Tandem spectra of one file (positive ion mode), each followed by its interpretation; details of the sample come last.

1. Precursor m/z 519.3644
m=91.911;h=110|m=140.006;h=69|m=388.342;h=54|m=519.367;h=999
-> Ion formula probably C29H52NaO6+. A better scan would help confirm this. Retention time: 325 s.

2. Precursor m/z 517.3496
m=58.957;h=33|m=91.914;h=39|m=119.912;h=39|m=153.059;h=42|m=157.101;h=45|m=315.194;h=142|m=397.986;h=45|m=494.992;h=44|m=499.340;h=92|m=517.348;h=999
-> Ion formula probably C29H50NaO6+. Retention time: 326 s.
Fragment ions: m/z 157.101 C12H13+; m/z 315.194 C18H28NaO3+; m/z 499.340 C29H48NaO5+ (H2O lost); m/z 517.348 C29H50NaO6+ (precursor)

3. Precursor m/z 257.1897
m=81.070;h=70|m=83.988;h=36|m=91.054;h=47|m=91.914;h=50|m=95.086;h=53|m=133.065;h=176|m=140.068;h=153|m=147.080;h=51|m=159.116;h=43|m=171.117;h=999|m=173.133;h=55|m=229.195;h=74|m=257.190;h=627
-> Ion formula probably C18H25O+. Retention time: 327 s.
Fragment ions: m/z 81.070 C6H9+ (C12H16O lost); m/z 91.054 C7H7+ (C11H18O lost); m/z 95.086 C7H11+ (C11H14O lost); m/z 133.065 C9H9O+ (C9H16 lost); m/z 147.080 C10H11O+ (C8H14 lost); m/z 171.117 C13H15+ (C5H10O lost); m/z 173.133 C13H17+ (C5H8O lost); m/z 229.195 C17H25+ (CO lost); m/z 257.190 C18H25O+ (precursor)

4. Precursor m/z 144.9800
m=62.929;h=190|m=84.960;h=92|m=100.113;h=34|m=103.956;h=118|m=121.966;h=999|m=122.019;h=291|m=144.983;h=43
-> Reads as inorganic or metal-containing ion. Retention time: 329 s.

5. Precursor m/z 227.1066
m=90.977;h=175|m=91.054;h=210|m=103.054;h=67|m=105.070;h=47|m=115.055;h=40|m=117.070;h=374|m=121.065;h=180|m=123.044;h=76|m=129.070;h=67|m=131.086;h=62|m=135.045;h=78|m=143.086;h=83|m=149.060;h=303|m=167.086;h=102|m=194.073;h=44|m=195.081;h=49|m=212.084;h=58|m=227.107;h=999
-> Tentatively Pinosylvin methyl ether, COc1cc(O)cc(C=Cc2ccccc2)c1 (C15H14O2, [M+H]+). Likely class: Stilbenes. Retention time: 330 s.
Fragment ions: m/z 91.054 C7H7+ (C8H8O2 lost); m/z 103.054 C8H7+ (C7H8O2 lost); m/z 105.070 C8H9+ (C7H6O2 lost); m/z 115.055 C9H7+ (C6H8O2 lost); m/z 117.070 C9H9+ (C6H6O2 lost); m/z 121.065 C8H9O+ (C7H6O lost); m/z 123.044 C7H7O2+ (C8H8 lost); m/z 129.070 C10H9+ (C5H6O2 lost); m/z 131.086 C10H11+ (C5H4O2 lost); m/z 135.045 C8H7O2+ (C7H8 lost); m/z 143.086 C11H11+ (C4H4O2 lost); m/z 149.060 C9H9O2+ (C6H6 lost); m/z 167.086 C13H11+ (C2H4O2 lost); m/z 194.073 C14H10O+•; m/z 195.081 C14H11O+ (CH4O lost); m/z 212.084 C14H12O2+•; m/z 227.107 C15H15O2+ (precursor)
Structure candidates for C15H14O2 [M+H]+, most likely first: Pinosylvin methyl ether, COc1cc(O)cc(C=Cc2ccccc2)c1, p=0.65; C=C1C(OC)=CC(=O)C1C=Cc1ccccc1, p=0.04; 5-methoxy-2-[(E)-2-phenylethenyl]phenol, COc1ccc(C=Cc2ccccc2)c(O)c1, p=0.03; other, p=0.28

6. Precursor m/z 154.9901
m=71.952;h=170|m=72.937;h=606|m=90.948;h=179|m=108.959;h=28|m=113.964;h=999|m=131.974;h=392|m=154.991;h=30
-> Reads as inorganic or metal-containing ion. Retention time: 330 s.

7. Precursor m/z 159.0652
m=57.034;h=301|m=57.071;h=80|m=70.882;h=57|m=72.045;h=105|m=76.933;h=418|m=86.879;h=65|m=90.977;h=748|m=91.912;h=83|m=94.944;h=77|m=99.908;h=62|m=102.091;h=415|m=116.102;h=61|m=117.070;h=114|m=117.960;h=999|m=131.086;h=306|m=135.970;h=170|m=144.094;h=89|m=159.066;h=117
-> Ion formula probably C7H11O4+. Retention time: 331 s.

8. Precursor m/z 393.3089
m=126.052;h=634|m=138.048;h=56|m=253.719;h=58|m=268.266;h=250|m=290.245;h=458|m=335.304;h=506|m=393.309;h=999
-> Likely Myristamidopropyl betaine, CCCCCCCCCCCCCC(=O)NCCC[N+](C)(C)CC(=O)[O-] or a close isomer (C21H42N2O3, [M+Na]+). Likely class: Carboxylic acids and derivatives. Retention time: 332 s.
Fragment ions: m/z 126.052 C4H9NNaO2+; m/z 290.245 C17H33NNaO+ (C4H9NO2 lost); m/z 335.304 C19H40N2NaO+ (C2H2O2 lost); m/z 393.309 C21H42N2NaO3+ (precursor)
Structure candidates for C21H42N2O3 [M+Na]+, most likely first: Myristamidopropyl betaine, CCCCCCCCCCCCCC(=O)NCCC[N+](C)(C)CC(=O)[O-], p=0.74; other, p=0.26

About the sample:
Organism: Rattus norvegicus
Mass spectrometer: Q Exactive
Preparation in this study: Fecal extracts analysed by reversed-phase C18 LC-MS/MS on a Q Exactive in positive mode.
Run details: setting: chronic disruption of rhythms; material: feces; treatment: control diet
Data set: ONR Primary - Rat - fecal
Tags: ONR, Stool, metabolomics, sleep, GNPS
